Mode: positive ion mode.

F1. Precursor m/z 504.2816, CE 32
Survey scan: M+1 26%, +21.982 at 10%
{"peak_list": [[81.0699, 37], [93.0702, 31], [105.0699, 31], [152.0569, 999, "C5H6N5O+"], [169.0352, 31], [178.0727, 87, "C7H8N5O+"], [299.1998, 80], [300.2042, 150, "C13H26N5O3+"], [317.2101, 35], [318.2155, 69], [450.2496, 52, "C25H32N5O3+"], [468.2613, 195, "C25H34N5O4+"], [486.2727, 472, "C25H36N5O5+"], [504.2824, 179, "C25H38N5O6+ (precursor)"]]}
Assignment: C25H38N5O6+; most likely C25H37N5O6 as [M+H]+. No structure assigned. Likely class: Fatty Acyls. Confidence 0.73. Retention 548 s.
Structure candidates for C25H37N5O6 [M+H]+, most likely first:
  O=C(CCCCCCC1C(=O)CC(O)C1C=CC(O)CCCCCO)Nc1nc2[nH]cnc2c(=O)[nH]1 (in silico): 14%
  not listed: 86%

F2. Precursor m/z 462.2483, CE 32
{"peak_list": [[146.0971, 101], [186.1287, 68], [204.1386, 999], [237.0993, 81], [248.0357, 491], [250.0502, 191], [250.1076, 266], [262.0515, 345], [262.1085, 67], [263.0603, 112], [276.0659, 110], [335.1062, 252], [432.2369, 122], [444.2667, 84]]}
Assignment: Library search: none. No confident formula. Fragments with one fitting formula: 146.0971 C10H12N+. The spectrum may be mixed. Retention 548 s.

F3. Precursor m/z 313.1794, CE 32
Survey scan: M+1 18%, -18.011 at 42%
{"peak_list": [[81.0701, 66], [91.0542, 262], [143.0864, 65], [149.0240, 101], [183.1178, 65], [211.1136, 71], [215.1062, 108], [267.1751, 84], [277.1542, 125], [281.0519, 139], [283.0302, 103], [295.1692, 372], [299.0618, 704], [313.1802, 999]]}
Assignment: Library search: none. No confident formula. Mass differences fit H2O to 295.1692, CH2O2 to 267.1751. Fragments with one fitting formula: 91.0542 C7H7+, 81.0701 C6H9+. Retention 548 s.

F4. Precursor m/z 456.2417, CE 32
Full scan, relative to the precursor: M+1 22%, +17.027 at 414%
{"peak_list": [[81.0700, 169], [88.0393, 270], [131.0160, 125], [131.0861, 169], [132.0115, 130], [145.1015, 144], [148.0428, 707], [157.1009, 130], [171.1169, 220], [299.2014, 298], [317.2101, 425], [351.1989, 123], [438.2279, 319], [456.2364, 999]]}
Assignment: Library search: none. No confident formula. Fragments with one fitting formula: 171.1169 C13H15+, 157.1009 C12H13+, 145.1015 C11H13+, 131.0861 C10H11+, 88.0393 C3H6NO2+, 81.0700 C6H9+. Retention 549 s.

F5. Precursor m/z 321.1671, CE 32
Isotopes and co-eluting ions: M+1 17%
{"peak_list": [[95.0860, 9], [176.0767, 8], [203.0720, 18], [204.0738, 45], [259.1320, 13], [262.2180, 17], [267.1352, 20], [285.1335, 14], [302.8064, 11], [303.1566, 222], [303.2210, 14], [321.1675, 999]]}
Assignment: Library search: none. No confident formula. Mass differences fit H2O to 303.1566. Retention 550 s.

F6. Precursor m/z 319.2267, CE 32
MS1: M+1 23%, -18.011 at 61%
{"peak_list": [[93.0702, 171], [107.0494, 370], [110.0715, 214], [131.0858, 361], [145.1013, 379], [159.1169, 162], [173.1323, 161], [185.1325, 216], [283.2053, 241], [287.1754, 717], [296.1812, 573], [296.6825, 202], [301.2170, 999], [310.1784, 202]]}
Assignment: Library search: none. No confident formula. Mass differences fit H2O to 301.2170, 2 H2O to 283.2053. Fragments with one fitting formula: 173.1323 C13H17+, 159.1169 C12H15+, 145.1013 C11H13+, 131.0858 C10H11+, 110.0715 C5H8N3+, 107.0494 C7H7O+, 93.0702 C7H9+. Retention 550 s.

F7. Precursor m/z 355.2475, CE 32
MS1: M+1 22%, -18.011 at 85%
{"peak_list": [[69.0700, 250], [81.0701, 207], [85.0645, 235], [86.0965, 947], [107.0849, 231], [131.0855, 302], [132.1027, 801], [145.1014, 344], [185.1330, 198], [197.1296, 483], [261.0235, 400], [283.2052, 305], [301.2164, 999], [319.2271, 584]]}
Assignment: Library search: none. No confident formula. Mass differences fit 2 H2O to 319.2271, 3 H2O to 301.2164. Fragments with one fitting formula: 145.1014 C11H13+, 131.0855 C10H11+, 86.0965 C5H12N+, 85.0645 C5H9O+, 81.0701 C6H9+, 69.0700 C5H9+. Retention 551 s.

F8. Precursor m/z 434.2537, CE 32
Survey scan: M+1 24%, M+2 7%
{"peak_list": [[120.0811, 26, "C8H10N+"], [178.0870, 34, "C10H12NO2+"], [204.1397, 33], [217.1473, 24, "C14H19NO+•"], [222.1121, 54, "C12H16NO3+"], [307.1737, 38], [358.0901, 24], [372.2221, 21], [388.2503, 22], [390.2279, 98, "C22H32NO5+"], [402.1155, 63], [416.2436, 29, "C24H34NO5+"], [420.1286, 20], [434.2537, 999, "C24H36NO6+ (precursor)"]]}
Assignment: Best ion formula, uncertain: C24H36NO6+. Confidence 0.76. Retention 552 s.

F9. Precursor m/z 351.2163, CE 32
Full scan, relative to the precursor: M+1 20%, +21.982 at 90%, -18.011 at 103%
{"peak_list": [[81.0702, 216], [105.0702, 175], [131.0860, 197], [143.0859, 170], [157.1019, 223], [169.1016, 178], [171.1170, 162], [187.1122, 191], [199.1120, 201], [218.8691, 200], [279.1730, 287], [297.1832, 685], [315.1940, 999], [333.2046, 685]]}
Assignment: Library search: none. No confident formula. Fragments with one fitting formula: 171.1170 C13H15+, 169.1016 C13H13+, 157.1019 C12H13+, 143.0859 C11H11+, 131.0860 C10H11+, 105.0702 C8H9+, 81.0702 C6H9+. Retention 552 s.

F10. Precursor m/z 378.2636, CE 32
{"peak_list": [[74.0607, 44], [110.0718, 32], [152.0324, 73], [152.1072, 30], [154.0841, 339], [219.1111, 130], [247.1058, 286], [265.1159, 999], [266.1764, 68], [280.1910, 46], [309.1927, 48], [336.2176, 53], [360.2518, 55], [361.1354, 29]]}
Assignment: Ion formula C22H36NO4+; adduct and structure open. A better scan would help confirm this. The spectrum may be mixed. Retention 552 s.

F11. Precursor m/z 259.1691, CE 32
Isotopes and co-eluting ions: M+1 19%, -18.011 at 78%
{"peak_list": [[105.0701, 80, "C8H9+"], [117.0696, 89, "C9H9+"], [119.0857, 153, "C9H11+"], [131.0858, 234, "C10H11+"], [143.0858, 121, "C11H11+"], [145.1014, 145, "C11H13+"], [147.0807, 103, "C10H11O+"], [157.1015, 110, "C12H13+"], [159.1171, 89, "C12H15+"], [161.0959, 93, "C11H13O+"], [199.1487, 118, "C15H19+"], [227.0339, 136], [245.0464, 716], [259.1685, 999, "C17H23O2+ (precursor)"]]}
Assignment: Ion formula C17H23O2+; adduct and structure open. Confidence 1.00. Retention 553 s.

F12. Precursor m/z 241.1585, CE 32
{"peak_list": [[58.0654, 264], [81.0697, 99, "C6H9+"], [95.0855, 79, "C7H11+"], [123.1168, 141, "C9H15+"], [131.0860, 70, "C10H11+"], [143.0855, 146, "C11H11+"], [157.1022, 106, "C12H13+"], [183.9123, 192], [185.0966, 76, "C13H13O+"], [199.1487, 72, "C15H19+"], [201.9217, 70], [223.1487, 117, "C17H19+"], [228.9996, 84], [241.1582, 999, "C17H21O+ (precursor)"]]}
Assignment: Ion formula C17H21O+; adduct and structure open. A better scan would help confirm this. Confidence 0.97. The spectrum may be mixed. Retention 553 s.

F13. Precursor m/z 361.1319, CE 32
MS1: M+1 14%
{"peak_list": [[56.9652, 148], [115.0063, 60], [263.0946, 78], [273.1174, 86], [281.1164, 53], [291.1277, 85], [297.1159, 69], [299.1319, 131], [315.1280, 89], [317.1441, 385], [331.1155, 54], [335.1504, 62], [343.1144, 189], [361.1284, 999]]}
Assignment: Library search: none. No confident formula. Mass differences fit CH2O2 + H2O to 297.1159. Retention 553 s.

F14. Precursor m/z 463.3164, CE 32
{"peak_list": [[84.0804, 207, "C5H10N+"], [130.0491, 206, "C5H8NO3+"], [143.0856, 219, "C11H11+"], [145.1010, 178, "C11H13+"], [218.1534, 204, "C14H20NO+"], [237.1604, 170, "C13H21N2O2+"], [250.1071, 293, "C13H16NO4+"], [251.1080, 258], [259.1718, 238], [299.2001, 413, "C20H27O2+"], [317.2108, 202, "C20H29O3+"], [334.2385, 506, "C20H32NO3+"], [418.2942, 999, "C25H40NO4+"], [445.2484, 180]]}
Assignment: Best ion formula, uncertain: C26H43N2O5+. Confidence 0.59. The spectrum may be mixed. Retention 554 s.

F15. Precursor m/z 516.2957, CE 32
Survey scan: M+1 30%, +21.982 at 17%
{"peak_list": [[83.0854, 26, "C6H11+"], [84.0806, 28, "C5H10N+"], [93.0703, 39, "C7H9+"], [111.0806, 23, "C7H11O+"], [136.0757, 23, "C8H10NO+"], [166.0717, 29, "C5H12NO5+"], [342.2090, 24], [374.1968, 21, "C21H28NO5+"], [388.2150, 41], [400.2149, 22], [452.2853, 21], [470.2829, 44], [498.2880, 54], [516.2957, 999, "C29H42NO7+ (precursor)"]]}
Assignment: Ion formula C29H42NO7+; adduct and structure open. A better scan would help confirm this. Confidence 0.95. Retention 554 s.

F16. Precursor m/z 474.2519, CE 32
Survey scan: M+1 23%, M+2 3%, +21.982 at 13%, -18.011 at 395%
{"peak_list": [[81.0698, 153, "C6H9+"], [88.0394, 187, "C3H6NO2+"], [131.0867, 147], [145.1014, 125, "C11H13+"], [148.0427, 570, "C5H10NO2S+"], [157.1011, 112, "C12H13+"], [171.1167, 127, "C13H15+"], [281.1898, 109, "C20H25O+"], [299.2024, 342], [317.2108, 244, "C20H29O3+"], [412.2800, 107], [430.2965, 190], [438.2324, 231, "C23H36NO5S+"], [456.2413, 999, "C23H38NO6S+"]]}
Assignment: C23H40NO7S+; most likely C23H39NO7S as [M+H]+. No structure assigned. Confidence 0.80. Retention 554 s.

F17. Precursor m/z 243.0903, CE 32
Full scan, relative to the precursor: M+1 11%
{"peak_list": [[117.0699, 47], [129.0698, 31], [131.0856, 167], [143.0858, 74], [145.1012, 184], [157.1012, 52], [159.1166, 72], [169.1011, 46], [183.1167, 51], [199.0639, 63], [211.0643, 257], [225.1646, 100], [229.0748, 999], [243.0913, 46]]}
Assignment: Likely metal adduct ion. A better scan would help confirm this. Confidence 0.87. Retention 555 s.

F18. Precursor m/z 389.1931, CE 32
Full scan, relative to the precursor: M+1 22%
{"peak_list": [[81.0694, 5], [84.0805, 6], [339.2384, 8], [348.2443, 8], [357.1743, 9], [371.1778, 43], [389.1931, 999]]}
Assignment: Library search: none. No confident formula. Fragments with one fitting formula: 84.0805 C5H10N+, 81.0694 C6H9+. Retention 555 s.

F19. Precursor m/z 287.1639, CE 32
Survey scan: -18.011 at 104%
{"peak_list": [[105.0694, 343, "C8H9+"], [117.0698, 440, "C9H9+"], [129.0703, 312, "C10H9+"], [131.0863, 508, "C10H11+"], [143.0849, 315, "C11H11+"], [145.1008, 424, "C11H13+"], [157.1012, 464, "C12H13+"], [159.1167, 999, "C12H15+"], [171.1171, 331, "C13H15+"], [201.1271, 321, "C14H17O+"], [229.0747, 837], [245.0476, 497], [269.1480, 399], [273.1114, 537]]}
Assignment: Best ion formula, uncertain: C18H23O3+. Confidence 0.83. Retention 555 s.

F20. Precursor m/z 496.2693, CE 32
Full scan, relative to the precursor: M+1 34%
{"peak_list": [[120.0808, 42, "C8H10N+"], [121.0651, 23, "C8H9O+"], [171.1162, 21, "C13H15+"], [198.1281, 29, "C14H16N+"], [204.1392, 21, "C13H18NO+"], [206.1545, 60, "C13H20NO+"], [216.1382, 79, "C14H18NO+"], [244.1364, 21], [262.1445, 48, "C15H20NO3+"], [284.1272, 31], [369.1953, 33], [450.2607, 36], [452.2774, 32], [496.2694, 999, "C29H38NO6+ (precursor)"]]}
Assignment: Best ion formula, uncertain: C29H38NO6+. Confidence 0.81. Retention 557 s.

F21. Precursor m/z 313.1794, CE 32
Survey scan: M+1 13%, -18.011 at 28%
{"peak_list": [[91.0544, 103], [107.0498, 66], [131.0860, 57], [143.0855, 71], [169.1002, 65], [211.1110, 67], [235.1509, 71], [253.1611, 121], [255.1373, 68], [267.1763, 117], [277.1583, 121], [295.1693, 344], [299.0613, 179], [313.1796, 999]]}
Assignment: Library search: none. No confident formula. Mass differences fit H2O to 295.1693, 2 H2O to 277.1583. Fragments with one fitting formula: 143.0855 C11H11+, 131.0860 C10H11+, 107.0498 C7H7O+, 91.0544 C7H7+. Retention 557 s.

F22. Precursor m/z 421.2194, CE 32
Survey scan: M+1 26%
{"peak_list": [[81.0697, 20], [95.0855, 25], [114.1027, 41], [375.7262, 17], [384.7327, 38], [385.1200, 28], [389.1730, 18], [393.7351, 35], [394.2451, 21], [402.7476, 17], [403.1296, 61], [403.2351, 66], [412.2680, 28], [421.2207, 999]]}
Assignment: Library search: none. No confident formula. Fragments with one fitting formula: 114.1027 C5H12N3+, 95.0855 C7H11+, 81.0697 C6H9+. Retention 557 s.

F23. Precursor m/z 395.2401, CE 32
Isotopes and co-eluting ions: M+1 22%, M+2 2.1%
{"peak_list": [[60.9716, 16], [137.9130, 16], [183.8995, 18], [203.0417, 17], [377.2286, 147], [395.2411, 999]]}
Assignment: Best ion formula, uncertain: C20H36NaO6+. Retention 558 s.

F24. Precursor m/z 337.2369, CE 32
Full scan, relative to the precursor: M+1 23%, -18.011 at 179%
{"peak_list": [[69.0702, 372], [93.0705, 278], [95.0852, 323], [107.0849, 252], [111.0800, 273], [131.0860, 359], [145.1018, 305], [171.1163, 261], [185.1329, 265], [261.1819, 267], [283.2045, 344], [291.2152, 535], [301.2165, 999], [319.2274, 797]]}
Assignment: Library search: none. No confident formula. Mass differences fit H2O to 319.2274, 2 H2O to 301.2165, 3 H2O to 283.2045. Fragments with one fitting formula: 145.1018 C11H13+, 131.0860 C10H11+, 95.0852 C7H11+, 93.0705 C7H9+, 69.0702 C5H9+. Retention 558 s.

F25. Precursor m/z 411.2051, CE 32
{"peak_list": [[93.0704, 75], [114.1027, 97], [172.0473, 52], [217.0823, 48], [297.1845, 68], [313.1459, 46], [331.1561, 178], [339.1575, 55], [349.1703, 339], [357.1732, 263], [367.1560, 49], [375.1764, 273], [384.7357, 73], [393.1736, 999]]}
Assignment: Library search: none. No confident formula. Fragments with one fitting formula: 114.1027 C5H12N3+, 93.0704 C7H9+. The spectrum may be mixed. Retention 558 s.

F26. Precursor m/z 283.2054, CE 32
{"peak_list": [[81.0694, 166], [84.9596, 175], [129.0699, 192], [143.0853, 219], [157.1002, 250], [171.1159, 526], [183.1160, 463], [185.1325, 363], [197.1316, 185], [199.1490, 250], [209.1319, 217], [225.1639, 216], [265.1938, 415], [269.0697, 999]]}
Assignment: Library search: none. No confident formula. Fragments with one fitting formula: 143.0853 C11H11+, 129.0699 C10H9+, 81.0694 C6H9+. Retention 558 s.

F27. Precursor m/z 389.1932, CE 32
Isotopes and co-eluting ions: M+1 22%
{"peak_list": [[301.1468, 6], [343.1882, 12, "C19H28NaO4+"], [371.1824, 52, "C20H28NaO5+"], [375.1789, 17, "C19H28NaO6+"], [389.1930, 999, "C20H30NaO6+ (precursor)"]]}
Assignment: C20H30NaO6+; most likely C20H30O6 as [M+Na]+. No structure assigned. Confidence 0.73. Retention 559 s.
Structure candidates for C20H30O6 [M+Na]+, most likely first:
  CC(C)C(=O)C1=C(O)C2(O)C(CC3C(C)(C)C(C(C)(C)O)CC32O)C1=O: 8%
  not listed: 92%

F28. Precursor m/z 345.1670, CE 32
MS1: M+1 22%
{"peak_list": [[187.1125, 6, "C13H15O+"], [296.9508, 12], [301.1744, 8], [314.9661, 6], [327.1582, 46, "C18H24NaO4+"], [345.1671, 999, "C18H26NaO5+ (precursor)"]]}
Assignment: [M+Na]+ of C18H26O5; best candidate, uncertain: Zeranol, CC1CCCC(O)CCCCCc2cc(O)cc(O)c2C(=O)O1. Confidence 0.67. Retention 560 s.
Structure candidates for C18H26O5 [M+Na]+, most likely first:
  Zeranol, CC1CCCC(O)CCCCCc2cc(O)cc(O)c2C(=O)O1: 67%
  CC(O)CCCC1CCCCCc2cc(O)cc(O)c2C(=O)O1: 3%
  not listed: 30%

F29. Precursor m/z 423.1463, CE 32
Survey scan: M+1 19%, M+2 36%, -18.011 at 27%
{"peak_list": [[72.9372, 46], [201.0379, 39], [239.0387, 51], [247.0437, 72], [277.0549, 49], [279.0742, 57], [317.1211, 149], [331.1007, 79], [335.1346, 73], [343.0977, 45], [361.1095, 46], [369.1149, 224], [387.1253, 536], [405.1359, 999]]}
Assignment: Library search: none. No confident formula. Mass differences fit H2O to 405.1359, 2 H2O to 387.1253, 3 H2O to 369.1149. Retention 560 s.

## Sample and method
Sample origin: Homo sapiens
Instrument: Thermo Q Exactive HF-X Orbitrap
Study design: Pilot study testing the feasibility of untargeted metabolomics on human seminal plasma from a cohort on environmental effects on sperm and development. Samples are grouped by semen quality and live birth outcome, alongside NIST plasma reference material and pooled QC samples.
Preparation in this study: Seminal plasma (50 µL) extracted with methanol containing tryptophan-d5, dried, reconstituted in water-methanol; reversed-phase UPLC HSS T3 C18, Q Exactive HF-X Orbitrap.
Material: seminal plasma
Birth outcome: Not-live birth
Clinical group: low semen quality
This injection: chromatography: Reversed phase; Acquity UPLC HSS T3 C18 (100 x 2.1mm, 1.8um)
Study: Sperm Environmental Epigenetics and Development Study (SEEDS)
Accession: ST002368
